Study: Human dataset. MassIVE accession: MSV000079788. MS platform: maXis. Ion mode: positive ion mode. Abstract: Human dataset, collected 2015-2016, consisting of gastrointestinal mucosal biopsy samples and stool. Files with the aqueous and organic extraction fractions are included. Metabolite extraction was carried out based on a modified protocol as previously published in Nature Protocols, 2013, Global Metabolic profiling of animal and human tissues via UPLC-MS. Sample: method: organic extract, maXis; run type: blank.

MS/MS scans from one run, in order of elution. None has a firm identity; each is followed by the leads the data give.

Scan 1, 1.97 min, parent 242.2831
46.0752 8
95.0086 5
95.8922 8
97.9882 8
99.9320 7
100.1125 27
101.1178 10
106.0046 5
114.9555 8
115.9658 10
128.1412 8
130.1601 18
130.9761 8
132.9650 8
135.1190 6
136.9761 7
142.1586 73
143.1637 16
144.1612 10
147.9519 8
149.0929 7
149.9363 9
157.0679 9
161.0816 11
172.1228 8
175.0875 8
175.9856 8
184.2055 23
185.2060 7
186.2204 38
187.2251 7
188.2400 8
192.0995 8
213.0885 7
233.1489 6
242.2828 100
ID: The ion is C16H36N+.

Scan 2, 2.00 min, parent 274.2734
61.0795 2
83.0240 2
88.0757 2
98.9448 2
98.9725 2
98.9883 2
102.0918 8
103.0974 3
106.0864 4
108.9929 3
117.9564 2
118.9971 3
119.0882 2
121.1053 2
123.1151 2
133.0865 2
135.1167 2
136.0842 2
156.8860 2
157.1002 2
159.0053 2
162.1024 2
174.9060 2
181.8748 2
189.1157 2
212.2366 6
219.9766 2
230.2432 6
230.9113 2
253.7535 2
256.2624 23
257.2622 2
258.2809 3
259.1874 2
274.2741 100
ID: The ion is C16H36NO2+. Confidence 0.93.
Possible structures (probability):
- Palmitic acid, CCCCCCCCCCCCCCCC(=O)O as [M+NH4]+, p=25%
- Lauryldiethanolamine, CCCCCCCCCCCCN(CCO)CCO as [M+H]+, p=11%
- other, p=64%
Peak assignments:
- 274.2741 C16H36NO2+ (precursor)
- 256.2624 C16H34NO+
- 212.2366 C14H30N+
- 135.1167 C10H15+
- 123.1151 C9H15+
- 106.0864 C4H12NO2+
- 102.0918 C5H12NO+
- 88.0757 C4H10NO+

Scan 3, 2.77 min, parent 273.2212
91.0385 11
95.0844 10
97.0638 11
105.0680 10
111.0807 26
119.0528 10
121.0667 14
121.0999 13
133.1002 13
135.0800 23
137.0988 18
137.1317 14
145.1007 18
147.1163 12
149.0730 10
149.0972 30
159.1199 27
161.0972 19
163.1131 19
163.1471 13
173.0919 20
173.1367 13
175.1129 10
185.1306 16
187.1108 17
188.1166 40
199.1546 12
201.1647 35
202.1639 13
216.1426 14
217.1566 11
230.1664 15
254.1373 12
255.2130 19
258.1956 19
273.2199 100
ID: The ion is C19H29O+.

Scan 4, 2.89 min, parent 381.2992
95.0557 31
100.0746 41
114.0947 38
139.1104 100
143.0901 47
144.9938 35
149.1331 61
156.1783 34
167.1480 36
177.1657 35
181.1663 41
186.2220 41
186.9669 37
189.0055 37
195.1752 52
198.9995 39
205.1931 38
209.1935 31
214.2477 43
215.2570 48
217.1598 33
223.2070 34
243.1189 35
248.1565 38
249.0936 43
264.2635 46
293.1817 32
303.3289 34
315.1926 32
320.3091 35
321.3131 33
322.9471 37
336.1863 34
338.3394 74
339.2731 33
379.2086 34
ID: Tentative composition C23H41O4+. Some main peaks are unassigned, so the spectrum may be mixed.

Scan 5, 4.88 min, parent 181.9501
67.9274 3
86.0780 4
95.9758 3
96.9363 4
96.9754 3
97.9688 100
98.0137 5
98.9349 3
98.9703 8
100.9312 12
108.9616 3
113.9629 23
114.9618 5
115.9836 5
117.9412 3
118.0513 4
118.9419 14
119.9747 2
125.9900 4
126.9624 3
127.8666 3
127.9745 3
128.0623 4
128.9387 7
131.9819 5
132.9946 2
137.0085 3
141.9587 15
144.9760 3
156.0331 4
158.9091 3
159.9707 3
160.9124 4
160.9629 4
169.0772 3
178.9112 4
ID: Likely inorganic or metal-containing ion. Confidence 0.80.

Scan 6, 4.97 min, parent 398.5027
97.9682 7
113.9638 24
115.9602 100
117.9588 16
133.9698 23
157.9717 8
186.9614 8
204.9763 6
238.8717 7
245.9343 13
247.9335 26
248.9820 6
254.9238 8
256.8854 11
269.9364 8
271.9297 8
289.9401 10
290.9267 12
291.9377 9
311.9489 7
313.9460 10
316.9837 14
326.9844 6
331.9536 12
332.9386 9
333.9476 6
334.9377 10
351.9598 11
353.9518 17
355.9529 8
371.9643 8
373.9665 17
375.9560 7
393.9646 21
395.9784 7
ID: Likely inorganic or metal-containing ion. Confidence 0.80.

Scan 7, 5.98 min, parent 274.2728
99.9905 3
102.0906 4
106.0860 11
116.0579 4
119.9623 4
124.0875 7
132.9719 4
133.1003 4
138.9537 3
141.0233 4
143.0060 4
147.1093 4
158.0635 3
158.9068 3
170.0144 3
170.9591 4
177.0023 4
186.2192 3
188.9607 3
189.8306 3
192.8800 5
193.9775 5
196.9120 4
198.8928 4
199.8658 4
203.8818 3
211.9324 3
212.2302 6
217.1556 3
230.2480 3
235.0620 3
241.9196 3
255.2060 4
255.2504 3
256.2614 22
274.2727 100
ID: Tentative composition C16H36NO2+.

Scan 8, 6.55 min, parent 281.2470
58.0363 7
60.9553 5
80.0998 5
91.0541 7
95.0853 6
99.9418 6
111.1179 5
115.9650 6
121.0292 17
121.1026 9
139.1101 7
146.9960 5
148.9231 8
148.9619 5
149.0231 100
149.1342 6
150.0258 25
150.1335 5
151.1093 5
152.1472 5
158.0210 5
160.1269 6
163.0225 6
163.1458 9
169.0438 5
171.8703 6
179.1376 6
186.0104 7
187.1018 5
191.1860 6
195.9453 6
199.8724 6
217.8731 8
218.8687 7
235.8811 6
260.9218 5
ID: Tentative composition C18H33O2+. Some main peaks are unassigned, so the spectrum may be mixed.

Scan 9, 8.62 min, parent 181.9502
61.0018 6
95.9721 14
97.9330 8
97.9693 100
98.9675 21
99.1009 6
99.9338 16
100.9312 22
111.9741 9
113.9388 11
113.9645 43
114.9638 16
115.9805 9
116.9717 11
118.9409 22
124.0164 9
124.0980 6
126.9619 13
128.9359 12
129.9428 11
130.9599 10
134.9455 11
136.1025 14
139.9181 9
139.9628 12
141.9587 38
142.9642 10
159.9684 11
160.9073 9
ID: Likely inorganic or metal-containing ion. Confidence 0.80.

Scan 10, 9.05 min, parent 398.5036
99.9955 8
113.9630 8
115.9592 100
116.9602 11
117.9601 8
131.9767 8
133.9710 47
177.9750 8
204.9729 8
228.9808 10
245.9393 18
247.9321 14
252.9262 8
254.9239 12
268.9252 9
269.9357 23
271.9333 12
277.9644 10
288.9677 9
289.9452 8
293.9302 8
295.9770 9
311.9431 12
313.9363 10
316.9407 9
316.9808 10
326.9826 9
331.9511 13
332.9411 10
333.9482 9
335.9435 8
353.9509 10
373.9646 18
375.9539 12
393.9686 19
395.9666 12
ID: Likely inorganic or metal-containing ion. Confidence 0.80.

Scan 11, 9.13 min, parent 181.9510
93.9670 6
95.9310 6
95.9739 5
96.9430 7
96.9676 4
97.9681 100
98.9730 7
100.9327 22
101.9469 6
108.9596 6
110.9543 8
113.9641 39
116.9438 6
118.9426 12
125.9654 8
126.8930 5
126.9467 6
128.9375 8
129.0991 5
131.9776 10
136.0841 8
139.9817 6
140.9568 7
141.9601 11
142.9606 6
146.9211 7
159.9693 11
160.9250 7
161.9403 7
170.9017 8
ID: Likely inorganic or metal-containing ion. Confidence 0.80.

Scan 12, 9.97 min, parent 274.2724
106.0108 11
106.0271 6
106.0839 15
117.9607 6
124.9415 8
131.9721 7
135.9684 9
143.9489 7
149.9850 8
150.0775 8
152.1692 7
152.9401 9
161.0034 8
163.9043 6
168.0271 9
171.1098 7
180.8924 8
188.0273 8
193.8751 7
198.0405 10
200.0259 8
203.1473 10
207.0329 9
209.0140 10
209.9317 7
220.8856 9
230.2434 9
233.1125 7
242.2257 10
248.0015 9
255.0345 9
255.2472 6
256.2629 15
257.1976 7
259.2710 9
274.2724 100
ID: Tentative composition C16H36NO2+.

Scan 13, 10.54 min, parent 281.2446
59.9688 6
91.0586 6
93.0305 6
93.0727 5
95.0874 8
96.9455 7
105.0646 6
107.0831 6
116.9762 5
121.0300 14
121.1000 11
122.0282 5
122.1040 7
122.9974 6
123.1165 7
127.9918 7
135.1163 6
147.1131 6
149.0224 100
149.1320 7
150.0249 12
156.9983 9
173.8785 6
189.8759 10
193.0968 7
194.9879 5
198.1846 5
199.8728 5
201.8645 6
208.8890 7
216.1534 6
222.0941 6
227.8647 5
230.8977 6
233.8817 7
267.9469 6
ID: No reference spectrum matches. No confident formula.

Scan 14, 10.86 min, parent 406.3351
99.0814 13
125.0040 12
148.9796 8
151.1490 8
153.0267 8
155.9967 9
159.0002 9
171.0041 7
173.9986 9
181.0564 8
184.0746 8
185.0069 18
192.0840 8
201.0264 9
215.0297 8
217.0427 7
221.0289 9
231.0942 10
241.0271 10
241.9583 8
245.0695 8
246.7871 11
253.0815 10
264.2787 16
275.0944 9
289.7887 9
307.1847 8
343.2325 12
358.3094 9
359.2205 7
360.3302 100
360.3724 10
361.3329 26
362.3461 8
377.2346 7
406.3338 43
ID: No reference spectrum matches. No confident formula. Neutral losses: CH2O2 to 360.3302.

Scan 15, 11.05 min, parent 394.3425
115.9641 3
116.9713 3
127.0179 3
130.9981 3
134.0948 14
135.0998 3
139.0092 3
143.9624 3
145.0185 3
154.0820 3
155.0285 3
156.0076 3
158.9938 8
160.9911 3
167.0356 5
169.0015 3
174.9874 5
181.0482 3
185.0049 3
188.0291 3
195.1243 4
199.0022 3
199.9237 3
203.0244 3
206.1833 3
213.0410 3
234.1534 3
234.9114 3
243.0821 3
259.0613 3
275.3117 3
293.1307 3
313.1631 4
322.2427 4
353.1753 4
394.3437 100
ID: Tentative composition C28H44N+. This scan alone may not settle the call.

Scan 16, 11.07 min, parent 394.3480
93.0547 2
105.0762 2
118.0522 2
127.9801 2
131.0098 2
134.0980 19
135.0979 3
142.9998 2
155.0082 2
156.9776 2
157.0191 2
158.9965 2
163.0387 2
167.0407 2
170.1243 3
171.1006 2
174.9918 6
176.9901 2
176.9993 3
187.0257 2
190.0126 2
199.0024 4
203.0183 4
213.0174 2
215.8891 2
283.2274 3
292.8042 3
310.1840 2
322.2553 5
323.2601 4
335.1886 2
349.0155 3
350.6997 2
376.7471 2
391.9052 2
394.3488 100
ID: The ion is C28H44N+. This scan alone may not settle the call.
